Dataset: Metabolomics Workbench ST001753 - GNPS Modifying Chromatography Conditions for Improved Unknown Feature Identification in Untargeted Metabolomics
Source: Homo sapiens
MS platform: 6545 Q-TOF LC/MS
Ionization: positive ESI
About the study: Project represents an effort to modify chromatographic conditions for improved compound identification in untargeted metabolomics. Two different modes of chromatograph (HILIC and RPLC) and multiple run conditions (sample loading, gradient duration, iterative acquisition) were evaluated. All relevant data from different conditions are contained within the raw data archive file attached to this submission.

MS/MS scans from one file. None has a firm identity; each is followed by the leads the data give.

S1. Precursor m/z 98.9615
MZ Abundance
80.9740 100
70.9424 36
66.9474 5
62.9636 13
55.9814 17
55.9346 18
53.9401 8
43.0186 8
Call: Likely inorganic or metal-containing ion.

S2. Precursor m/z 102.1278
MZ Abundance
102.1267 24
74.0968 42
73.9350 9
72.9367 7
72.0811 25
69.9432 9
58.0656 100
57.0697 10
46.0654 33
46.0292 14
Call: [M+H]+ of C6H15N, probably Triethylamine, CCN(CC)CC. Likely class: Organonitrogen compounds.
Ranked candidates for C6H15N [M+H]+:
  Triethylamine, CCN(CC)CC: 79%
  other: 21%
Peak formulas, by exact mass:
  102.1267: C6H16N+ (precursor)
  74.0968: C4H12N+ loss of C2H4
  72.0811: C4H10N+ loss of C2H6
  58.0656: C3H8N+ loss of C3H8
  57.0697: C4H9+ loss of C2H7N
  46.0654: C2H8N+ loss of C4H8

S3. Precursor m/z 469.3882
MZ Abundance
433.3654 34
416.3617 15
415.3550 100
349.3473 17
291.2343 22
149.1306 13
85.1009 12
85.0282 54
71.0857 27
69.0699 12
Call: Ion formula probably C28H53O5+.
Peak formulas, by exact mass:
  433.3654: C28H49O3+ loss of 2 H2O
  416.3617: C28H48O2+•
  415.3550: C28H47O2+ loss of 3 H2O
  349.3473: C24H45O+
  85.1009: C6H13+
  85.0282: C4H5O2+
  71.0857: C5H11+
  69.0699: C5H9+

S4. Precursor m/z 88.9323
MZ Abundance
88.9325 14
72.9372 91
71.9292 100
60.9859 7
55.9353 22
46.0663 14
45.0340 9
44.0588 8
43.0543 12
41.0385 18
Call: Likely inorganic or metal-containing ion.

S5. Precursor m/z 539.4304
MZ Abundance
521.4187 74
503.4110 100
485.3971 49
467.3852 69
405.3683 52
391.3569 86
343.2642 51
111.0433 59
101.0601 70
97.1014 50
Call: Ion formula probably C32H59O6+.
Peak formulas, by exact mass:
  521.4187: C32H57O5+ loss of H2O
  503.4110: C32H55O4+ loss of 2 H2O
  485.3971: C32H53O3+ loss of 3 H2O
  467.3852: C32H51O2+ loss of H8O4
  391.3569: C26H47O2+
  111.0433: C6H7O2+
  101.0601: C5H9O2+
  97.1014: C7H13+

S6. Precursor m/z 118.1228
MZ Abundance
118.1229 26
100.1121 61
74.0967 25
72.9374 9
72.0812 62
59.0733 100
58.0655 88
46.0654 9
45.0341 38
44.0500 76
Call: [M+H]+ of C6H15NO, probably N,N-Diethylethanolamine, CCN(CC)CCO. Likely class: Organonitrogen compounds.
Ranked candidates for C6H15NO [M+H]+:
  N,N-Diethylethanolamine, CCN(CC)CCO: 80%
  other: 20%
Peak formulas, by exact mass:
  118.1229: C6H16NO+ (precursor)
  100.1121: C6H14N+ loss of H2O
  74.0967: C4H12N+ loss of C2H4O
  72.0812: C4H10N+ loss of C2H6O
  58.0655: C3H8N+ loss of C3H8O
  46.0654: C2H8N+ loss of C4H8O
  45.0341: C2H5O+ loss of C4H11N
  44.0500: C2H6N+ loss of C4H10O

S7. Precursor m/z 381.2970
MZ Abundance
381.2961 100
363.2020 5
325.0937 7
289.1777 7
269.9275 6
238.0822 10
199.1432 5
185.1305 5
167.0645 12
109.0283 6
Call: No confident formula. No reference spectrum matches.

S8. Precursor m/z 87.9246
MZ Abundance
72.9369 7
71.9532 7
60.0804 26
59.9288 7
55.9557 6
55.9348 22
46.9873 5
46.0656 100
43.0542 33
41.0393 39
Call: No confident formula. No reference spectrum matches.

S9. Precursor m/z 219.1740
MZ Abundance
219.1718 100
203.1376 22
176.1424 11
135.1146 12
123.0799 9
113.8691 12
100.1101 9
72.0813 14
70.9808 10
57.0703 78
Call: Fragments with one fitting formula: 57.0703 C4H9+. No confident formula. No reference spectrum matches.

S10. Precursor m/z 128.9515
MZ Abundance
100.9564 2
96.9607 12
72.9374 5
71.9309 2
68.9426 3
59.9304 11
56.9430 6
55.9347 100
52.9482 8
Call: Likely inorganic or metal-containing ion.

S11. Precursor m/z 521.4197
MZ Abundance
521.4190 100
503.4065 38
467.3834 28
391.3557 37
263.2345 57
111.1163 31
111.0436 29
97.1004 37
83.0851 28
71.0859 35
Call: The ion is C32H57O5+.
Peak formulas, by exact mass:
  521.4190: C32H57O5+ (precursor)
  503.4065: C32H55O4+ loss of H2O
  391.3557: C26H47O2+
  111.1163: C8H15+
  111.0436: C6H7O2+
  97.1004: C7H13+
  83.0851: C6H11+
  71.0859: C5H11+

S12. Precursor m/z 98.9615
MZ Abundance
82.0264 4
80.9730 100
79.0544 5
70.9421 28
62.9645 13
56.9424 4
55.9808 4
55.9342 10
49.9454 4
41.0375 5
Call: Likely inorganic or metal-containing ion.

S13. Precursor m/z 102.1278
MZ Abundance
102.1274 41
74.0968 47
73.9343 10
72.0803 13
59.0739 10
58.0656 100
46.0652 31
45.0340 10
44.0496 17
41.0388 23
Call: [M+H]+ of C6H15N, probably Triethylamine, CCN(CC)CC. Likely class: Organonitrogen compounds.
Ranked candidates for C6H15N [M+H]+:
  Triethylamine, CCN(CC)CC: 79%
  other: 21%
Peak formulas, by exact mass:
  102.1274: C6H16N+ (precursor)
  74.0968: C4H12N+ loss of C2H4
  72.0803: C4H10N+ loss of C2H6
  58.0656: C3H8N+ loss of C3H8
  46.0652: C2H8N+ loss of C4H8
  44.0496: C2H6N+ loss of C4H10
  41.0388: C3H5+ loss of C3H11N

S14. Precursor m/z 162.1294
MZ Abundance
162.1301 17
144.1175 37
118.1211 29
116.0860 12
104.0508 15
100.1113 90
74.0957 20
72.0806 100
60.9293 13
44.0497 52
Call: Precursor loses H2O to 144.1175. Fragments with one fitting formula: 100.1113 C6H14N+, 74.0957 C4H12N+, 72.0806 C4H10N+, 44.0497 C2H6N+. No confident formula. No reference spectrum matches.

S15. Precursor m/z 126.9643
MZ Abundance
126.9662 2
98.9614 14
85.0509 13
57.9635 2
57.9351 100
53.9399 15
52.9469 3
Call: Likely inorganic or metal-containing ion.

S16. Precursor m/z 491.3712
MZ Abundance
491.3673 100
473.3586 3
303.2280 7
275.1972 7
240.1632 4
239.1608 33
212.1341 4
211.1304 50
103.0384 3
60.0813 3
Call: Fragments with one fitting formula: 103.0384 C4H7O3+, 60.0813 C3H10N+. No confident formula. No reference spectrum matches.

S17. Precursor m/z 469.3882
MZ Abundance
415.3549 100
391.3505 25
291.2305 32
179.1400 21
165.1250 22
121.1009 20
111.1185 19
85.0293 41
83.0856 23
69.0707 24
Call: Ion formula probably C28H53O5+.
Peak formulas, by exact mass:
  415.3549: C28H47O2+ loss of 3 H2O
  121.1009: C9H13+
  83.0856: C6H11+
  69.0707: C5H9+

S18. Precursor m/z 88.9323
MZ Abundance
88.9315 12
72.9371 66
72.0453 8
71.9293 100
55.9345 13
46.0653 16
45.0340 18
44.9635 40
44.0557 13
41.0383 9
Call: Likely inorganic or metal-containing ion.

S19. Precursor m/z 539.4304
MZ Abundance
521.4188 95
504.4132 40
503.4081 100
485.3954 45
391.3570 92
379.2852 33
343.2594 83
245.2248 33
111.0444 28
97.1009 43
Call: Ion formula probably C32H59O6+.
Peak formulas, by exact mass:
  521.4188: C32H57O5+ loss of H2O
  503.4081: C32H55O4+ loss of 2 H2O
  485.3954: C32H53O3+ loss of 3 H2O
  391.3570: C26H47O2+
  379.2852: C23H39O4+
  245.2248: C18H29+
  111.0444: C6H7O2+
  97.1009: C7H13+

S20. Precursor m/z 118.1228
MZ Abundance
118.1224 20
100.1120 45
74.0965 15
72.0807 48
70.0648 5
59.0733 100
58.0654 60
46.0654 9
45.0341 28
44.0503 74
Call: [M+H]+ of C6H15NO, probably N,N-Diethylethanolamine, CCN(CC)CCO. Likely class: Organonitrogen compounds.
Ranked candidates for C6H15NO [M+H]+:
  N,N-Diethylethanolamine, CCN(CC)CCO: 80%
  other: 20%
Peak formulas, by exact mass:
  118.1224: C6H16NO+ (precursor)
  100.1120: C6H14N+ loss of H2O
  74.0965: C4H12N+ loss of C2H4O
  72.0807: C4H10N+ loss of C2H6O
  70.0648: C4H8N+ loss of C2H8O
  58.0654: C3H8N+ loss of C3H8O
  46.0654: C2H8N+ loss of C4H8O
  45.0341: C2H5O+ loss of C4H11N
  44.0503: C2H6N+ loss of C4H10O

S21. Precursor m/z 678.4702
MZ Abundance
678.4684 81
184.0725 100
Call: Ion formula probably C35H69NO9P+. Likely class: Glycerophospholipids.
Peak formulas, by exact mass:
  678.4684: C35H69NO9P+ (precursor)
  184.0725: C5H15NO4P+

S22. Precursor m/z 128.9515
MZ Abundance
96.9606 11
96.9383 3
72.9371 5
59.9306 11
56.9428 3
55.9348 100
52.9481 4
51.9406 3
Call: Likely inorganic or metal-containing ion.

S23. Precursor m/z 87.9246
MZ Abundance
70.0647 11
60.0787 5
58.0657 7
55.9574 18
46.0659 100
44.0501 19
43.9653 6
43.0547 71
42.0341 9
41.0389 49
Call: No confident formula. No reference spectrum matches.

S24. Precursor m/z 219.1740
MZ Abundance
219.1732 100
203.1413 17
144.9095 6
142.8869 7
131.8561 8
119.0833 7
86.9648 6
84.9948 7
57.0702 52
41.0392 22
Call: Ion C15H23O+, likely [M+H]+ of C15H22O; structure open.
Ranked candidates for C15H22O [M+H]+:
  3,5-Di-tert-butylbenzaldehyde, CC(C)(C)c1cc(C=O)cc(C(C)(C)C)c1: 12%
  other: 88%
Peak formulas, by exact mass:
  219.1732: C15H23O+ (precursor)
  203.1413: C14H19O+ loss of CH4
  57.0702: C4H9+
  41.0392: C3H5+

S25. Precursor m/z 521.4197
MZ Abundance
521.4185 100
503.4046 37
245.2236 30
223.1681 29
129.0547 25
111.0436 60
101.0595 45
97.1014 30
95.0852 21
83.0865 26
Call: Fragments with one fitting formula: 129.0547 C6H9O3+, 97.1014 C7H13+, 95.0852 C7H11+. No confident formula. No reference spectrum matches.

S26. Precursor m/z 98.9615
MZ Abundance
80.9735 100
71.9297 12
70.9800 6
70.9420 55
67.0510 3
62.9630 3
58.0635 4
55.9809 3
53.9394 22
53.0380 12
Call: Likely inorganic or metal-containing ion.

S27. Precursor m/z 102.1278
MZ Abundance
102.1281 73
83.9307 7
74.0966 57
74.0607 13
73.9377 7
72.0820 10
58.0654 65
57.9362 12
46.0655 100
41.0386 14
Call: [M+H]+ of C6H15N, probably Triethylamine, CCN(CC)CC. Likely class: Organonitrogen compounds.
Ranked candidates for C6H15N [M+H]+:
  Triethylamine, CCN(CC)CC: 79%
  other: 21%
Peak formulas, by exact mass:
  102.1281: C6H16N+ (precursor)
  74.0966: C4H12N+ loss of C2H4
  58.0654: C3H8N+ loss of C3H8
  46.0655: C2H8N+ loss of C4H8
  41.0386: C3H5+ loss of C3H11N

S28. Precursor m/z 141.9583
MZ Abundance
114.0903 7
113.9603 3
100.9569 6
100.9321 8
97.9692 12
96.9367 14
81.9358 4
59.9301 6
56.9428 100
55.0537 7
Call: Likely inorganic or metal-containing ion.

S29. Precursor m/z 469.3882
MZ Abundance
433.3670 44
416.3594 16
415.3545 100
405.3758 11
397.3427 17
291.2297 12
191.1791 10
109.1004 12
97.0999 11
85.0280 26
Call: Precursor loses 2 H2O to 433.3670, 3 H2O to 415.3545. Fragments with one fitting formula: 109.1004 C8H13+, 97.0999 C7H13+, 85.0280 C4H5O2+. No confident formula. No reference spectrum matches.

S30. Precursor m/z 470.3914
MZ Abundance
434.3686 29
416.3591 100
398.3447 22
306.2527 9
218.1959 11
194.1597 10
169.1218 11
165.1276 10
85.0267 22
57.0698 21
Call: Precursor loses 2 H2O to 434.3686, 3 H2O to 416.3591. Fragments with one fitting formula: 165.1276 C11H17O+, 57.0698 C4H9+. No confident formula. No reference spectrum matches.

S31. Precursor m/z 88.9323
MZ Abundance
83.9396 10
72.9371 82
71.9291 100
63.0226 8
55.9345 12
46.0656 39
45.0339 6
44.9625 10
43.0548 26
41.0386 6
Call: Probably not a sample metabolite as such: iron adduct ion, FeHO2+.

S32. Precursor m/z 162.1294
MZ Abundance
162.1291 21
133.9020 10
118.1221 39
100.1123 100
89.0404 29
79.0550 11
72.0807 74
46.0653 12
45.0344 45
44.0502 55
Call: Fragments with one fitting formula: 100.1123 C6H14N+, 79.0550 C6H7+, 72.0807 C4H10N+, 46.0653 C2H8N+, 44.0502 C2H6N+. No confident formula. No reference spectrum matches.

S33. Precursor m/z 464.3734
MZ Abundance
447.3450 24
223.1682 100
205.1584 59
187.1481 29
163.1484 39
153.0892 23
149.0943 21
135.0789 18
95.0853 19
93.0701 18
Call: Ion C28H50NO4+, likely [M+NH4]+ of C28H46O4; structure open.
Peak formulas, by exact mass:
  447.3450: C28H47O4+ loss of NH3
  223.1682: C14H23O2+
  205.1584: C14H21O+
  187.1481: C14H19+
  163.1484: C12H19+
  95.0853: C7H11+
  93.0701: C7H9+

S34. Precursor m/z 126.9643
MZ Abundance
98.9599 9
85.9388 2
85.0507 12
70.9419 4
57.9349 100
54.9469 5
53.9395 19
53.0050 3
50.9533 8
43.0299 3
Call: Likely inorganic or metal-containing ion.
